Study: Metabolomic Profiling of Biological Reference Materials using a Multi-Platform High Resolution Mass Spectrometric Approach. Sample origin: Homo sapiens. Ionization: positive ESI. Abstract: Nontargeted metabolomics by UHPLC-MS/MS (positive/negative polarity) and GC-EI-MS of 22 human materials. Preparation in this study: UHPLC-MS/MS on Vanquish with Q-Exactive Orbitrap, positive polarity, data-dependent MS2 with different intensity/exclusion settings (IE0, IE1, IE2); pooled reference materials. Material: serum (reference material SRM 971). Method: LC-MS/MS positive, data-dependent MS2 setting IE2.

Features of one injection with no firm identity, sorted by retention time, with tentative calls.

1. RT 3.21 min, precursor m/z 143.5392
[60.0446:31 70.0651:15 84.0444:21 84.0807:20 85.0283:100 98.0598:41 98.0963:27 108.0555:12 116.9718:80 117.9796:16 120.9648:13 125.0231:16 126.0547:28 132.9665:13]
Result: No confident formula. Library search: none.

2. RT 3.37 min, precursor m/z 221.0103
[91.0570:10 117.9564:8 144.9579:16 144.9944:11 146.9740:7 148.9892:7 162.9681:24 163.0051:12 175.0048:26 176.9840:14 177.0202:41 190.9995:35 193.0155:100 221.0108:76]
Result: Likely iron adduct ion: FeC6H13O5+. Confidence 0.91.

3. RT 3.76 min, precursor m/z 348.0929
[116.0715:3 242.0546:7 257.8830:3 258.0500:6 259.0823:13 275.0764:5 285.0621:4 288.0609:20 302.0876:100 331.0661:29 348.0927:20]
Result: Ion C14H14N5O6+, likely [M+H]+ of C14H13N5O6; structure open. Confidence 0.88.
Annotated peaks: 348.0927 C14H14N5O6+ precursor | 331.0661 C14H11N4O6+ (NH3 lost) | 302.0876 C13H12N5O4+ (CH2O2 lost) | 288.0609 C13H10N3O5+ (CH4N2O lost) | 275.0764 C12H11N4O4+ (C2H3NO2 lost) | 259.0823 C12H11N4O3+ (C2H3NO3 lost) | 258.0500 C12H8N3O4+ (C2H6N2O2 lost)

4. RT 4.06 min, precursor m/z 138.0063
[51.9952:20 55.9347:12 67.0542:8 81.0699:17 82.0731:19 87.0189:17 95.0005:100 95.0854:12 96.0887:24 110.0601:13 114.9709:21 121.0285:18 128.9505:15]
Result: Losses from the precursor: HNCO to 95.0005. No confident formula. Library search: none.

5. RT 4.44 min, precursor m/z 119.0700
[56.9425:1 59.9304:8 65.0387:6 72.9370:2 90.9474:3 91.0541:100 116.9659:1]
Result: Tentative composition C5H11O3+. Another ion of the same compound would help confirm this. Much of the strong signal is not assigned to this ion.

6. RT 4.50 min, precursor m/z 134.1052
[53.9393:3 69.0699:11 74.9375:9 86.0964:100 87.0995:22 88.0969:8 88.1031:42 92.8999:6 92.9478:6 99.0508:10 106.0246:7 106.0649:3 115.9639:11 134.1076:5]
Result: Small ions: 86.0964 C5H12N+, 69.0699 C5H9+. No confident formula. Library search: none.

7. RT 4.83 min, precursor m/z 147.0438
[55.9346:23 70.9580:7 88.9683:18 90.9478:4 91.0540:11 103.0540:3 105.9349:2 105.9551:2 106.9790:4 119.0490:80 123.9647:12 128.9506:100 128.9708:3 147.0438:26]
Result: The ion is C9H7O2+. May be an in-source fragment.

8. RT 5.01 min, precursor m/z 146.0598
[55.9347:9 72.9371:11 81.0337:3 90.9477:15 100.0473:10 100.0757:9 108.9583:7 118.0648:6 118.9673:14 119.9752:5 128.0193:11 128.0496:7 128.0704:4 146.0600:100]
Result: Tentative composition C9H8NO+.

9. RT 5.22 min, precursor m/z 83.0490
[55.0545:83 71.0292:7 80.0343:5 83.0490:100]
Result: Ion C5H7O+, likely [M+H]+ of C5H6O; structure open. Confidence 0.74.
Annotated peaks: 83.0490 C5H7O+ precursor | 55.0545 C4H7+ (CO lost)
Structure candidates for C5H6O [M+H]+, most likely first: 3-methylcyclopropene-1-carbaldehyde, CC1C=C1C=O 0.08 | 2-ethenylcyclopropan-1-one, C=CC1CC1=O 0.03 | 2-Methylfuran, Cc1ccco1 0.03 | not listed 0.86

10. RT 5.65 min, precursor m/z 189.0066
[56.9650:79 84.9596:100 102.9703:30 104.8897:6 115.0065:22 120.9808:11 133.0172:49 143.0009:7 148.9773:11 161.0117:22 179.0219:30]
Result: Likely calcium adduct ion: CaC5H9O5+. Confidence 0.90.

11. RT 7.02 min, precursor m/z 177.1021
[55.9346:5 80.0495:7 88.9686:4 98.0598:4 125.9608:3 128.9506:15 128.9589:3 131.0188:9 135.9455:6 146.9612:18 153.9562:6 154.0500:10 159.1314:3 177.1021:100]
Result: Tentative composition C10H13N2O+.

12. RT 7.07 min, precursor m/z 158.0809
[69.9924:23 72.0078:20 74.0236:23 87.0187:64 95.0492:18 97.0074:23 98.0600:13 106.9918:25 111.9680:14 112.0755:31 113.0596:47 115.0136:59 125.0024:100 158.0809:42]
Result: The ion is C7H12NO3+. Much of the strong signal is not assigned to this ion.

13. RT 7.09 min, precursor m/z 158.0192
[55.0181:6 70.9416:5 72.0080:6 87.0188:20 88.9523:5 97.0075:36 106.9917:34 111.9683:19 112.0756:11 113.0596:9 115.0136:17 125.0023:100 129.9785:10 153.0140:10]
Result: Ion C4H4N3O4+, likely [M+H]+ of C4H3N3O4; structure open. Much of the strong signal is not assigned to this ion.

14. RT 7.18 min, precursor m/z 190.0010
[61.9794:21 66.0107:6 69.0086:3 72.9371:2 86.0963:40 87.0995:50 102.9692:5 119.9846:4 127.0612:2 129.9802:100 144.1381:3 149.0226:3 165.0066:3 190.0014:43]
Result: Tentative composition C5H5ClN3O3+. The call may need more than this one scan. Confidence 0.82.
Annotated peaks: 190.0014 C5H5ClN3O3+ precursor | 129.9802 C3HClN3O+ (C2H4O2 lost) | 102.9692 C2ClN2O+ (C3H5NO2 lost) | 61.9794 CHClN+

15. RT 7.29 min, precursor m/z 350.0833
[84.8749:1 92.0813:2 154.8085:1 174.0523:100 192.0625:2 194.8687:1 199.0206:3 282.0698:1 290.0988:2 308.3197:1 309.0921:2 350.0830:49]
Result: Tentatively Acetaminophen glucuronide, CC(=O)Nc1ccc(OC2OC(C(=O)O)C(O)C(O)C2O)cc1 or a related isomer (C14H17NO8, [M+Na]+). Confidence 0.68.
Annotated peaks: 350.0830 C14H17NNaO8+ precursor | 174.0523 C8H9NNaO2+
Structure candidates for C14H17NO8 [M+Na]+, most likely first: Acetaminophen glucuronide, CC(=O)Nc1ccc(OC2OC(C(=O)O)C(O)C(O)C2O)cc1 0.20 | not listed 0.80
